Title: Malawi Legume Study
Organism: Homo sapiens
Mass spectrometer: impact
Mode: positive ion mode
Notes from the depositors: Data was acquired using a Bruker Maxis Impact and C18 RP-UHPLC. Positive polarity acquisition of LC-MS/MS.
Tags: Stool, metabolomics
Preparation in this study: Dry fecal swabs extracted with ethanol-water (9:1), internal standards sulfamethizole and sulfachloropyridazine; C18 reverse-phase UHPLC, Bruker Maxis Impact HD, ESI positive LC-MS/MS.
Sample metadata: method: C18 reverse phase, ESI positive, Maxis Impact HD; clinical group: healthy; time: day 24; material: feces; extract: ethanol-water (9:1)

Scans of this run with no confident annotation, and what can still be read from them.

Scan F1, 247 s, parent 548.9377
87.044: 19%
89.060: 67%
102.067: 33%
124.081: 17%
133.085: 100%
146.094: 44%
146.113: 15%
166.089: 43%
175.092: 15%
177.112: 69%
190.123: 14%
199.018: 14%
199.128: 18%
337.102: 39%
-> Small ions: 89.060 C4H9O2+, 87.044 C4H7O2+. Often a marker: 89.060 (polyethylene glycol unit); isomers are possible. No formula scored well. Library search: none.

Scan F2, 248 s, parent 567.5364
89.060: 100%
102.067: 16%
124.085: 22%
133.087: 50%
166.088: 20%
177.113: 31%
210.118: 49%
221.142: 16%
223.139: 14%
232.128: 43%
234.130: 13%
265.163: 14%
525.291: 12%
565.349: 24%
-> Small ions: 89.060 C4H9O2+. Often a marker: 89.060 (polyethylene glycol unit); isomers are possible. No formula scored well. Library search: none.

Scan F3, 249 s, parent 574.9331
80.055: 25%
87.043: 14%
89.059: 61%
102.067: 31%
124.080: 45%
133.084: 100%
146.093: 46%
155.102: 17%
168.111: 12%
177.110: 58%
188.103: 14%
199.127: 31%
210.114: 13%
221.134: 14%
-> Small ions: 89.059 C4H9O2+, 87.043 C4H7O2+. Often a marker: 89.059 (polyethylene glycol unit); isomers are possible. No formula scored well. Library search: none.

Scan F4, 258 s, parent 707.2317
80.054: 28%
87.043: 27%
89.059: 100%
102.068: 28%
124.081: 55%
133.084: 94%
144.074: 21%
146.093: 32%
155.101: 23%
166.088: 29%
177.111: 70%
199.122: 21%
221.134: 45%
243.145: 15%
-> Small ions: 166.088 C9H12NO2+, 89.059 C4H9O2+, 87.043 C4H7O2+. Often a marker: 89.059 (polyethylene glycol unit); isomers are possible. No formula scored well. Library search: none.

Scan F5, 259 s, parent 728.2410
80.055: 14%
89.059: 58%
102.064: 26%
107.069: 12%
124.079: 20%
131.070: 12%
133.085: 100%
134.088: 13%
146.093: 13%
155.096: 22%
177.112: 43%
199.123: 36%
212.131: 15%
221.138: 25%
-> Small ions: 89.059 C4H9O2+. Often a marker: 89.059 (polyethylene glycol unit); isomers are possible. No formula scored well. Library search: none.

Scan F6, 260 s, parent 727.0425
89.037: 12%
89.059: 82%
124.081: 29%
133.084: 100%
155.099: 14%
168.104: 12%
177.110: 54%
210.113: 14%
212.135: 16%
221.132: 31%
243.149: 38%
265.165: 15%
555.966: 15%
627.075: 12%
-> Small ions: 89.059 C4H9O2+. Often a marker: 89.059 (polyethylene glycol unit); isomers are possible. No formula scored well. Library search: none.

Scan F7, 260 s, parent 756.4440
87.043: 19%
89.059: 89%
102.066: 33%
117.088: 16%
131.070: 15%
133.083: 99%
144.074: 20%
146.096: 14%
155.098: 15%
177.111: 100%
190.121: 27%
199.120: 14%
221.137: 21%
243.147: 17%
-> Small ions: 89.059 C4H9O2+, 87.043 C4H7O2+. Often a marker: 89.059 (polyethylene glycol unit); isomers are possible. No formula scored well. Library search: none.

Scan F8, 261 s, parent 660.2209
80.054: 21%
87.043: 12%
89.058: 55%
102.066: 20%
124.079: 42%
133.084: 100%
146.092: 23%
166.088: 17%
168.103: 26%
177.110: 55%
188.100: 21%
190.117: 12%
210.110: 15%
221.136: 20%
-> Small ions: 166.088 C9H12NO2+, 146.092 C5H12N3O2+, 87.043 C4H7O2+. No formula scored well. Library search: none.

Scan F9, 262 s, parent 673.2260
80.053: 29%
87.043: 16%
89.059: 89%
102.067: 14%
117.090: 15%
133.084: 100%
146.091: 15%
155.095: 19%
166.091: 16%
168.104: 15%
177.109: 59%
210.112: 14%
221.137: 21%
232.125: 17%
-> Small ions: 89.059 C4H9O2+, 87.043 C4H7O2+. Often a marker: 89.059 (polyethylene glycol unit); isomers are possible. No formula scored well. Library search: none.

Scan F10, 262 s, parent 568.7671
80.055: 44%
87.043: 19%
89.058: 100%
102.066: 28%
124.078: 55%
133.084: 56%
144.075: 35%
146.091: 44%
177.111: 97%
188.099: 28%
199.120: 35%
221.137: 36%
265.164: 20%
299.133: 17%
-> Small ions: 89.058 C4H9O2+. Often a marker: 89.058 (polyethylene glycol unit); isomers are possible. No formula scored well. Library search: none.

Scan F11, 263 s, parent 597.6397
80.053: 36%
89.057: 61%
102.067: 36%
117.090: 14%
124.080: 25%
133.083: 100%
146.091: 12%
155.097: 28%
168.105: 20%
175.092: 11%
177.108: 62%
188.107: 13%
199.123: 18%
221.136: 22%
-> Small ions: 146.091 C5H12N3O2+. No formula scored well. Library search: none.

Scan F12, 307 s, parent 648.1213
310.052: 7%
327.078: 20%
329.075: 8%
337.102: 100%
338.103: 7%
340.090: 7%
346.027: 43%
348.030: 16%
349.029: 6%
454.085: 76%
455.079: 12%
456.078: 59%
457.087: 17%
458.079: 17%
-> Candidate ion formulas, none certain: C28H26NO17+ (100% of fragment height). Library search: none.

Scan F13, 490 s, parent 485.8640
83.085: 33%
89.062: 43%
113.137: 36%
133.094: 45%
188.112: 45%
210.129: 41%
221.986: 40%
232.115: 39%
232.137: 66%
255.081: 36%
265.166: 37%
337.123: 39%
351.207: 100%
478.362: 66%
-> Small ions: 83.085 C6H11+. No formula scored well. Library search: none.

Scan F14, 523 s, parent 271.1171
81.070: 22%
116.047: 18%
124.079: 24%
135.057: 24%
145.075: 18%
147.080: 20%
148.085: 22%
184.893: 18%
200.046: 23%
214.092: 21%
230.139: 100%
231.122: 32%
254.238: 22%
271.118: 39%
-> Small ions: 81.070 C6H9+. No formula scored well. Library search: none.
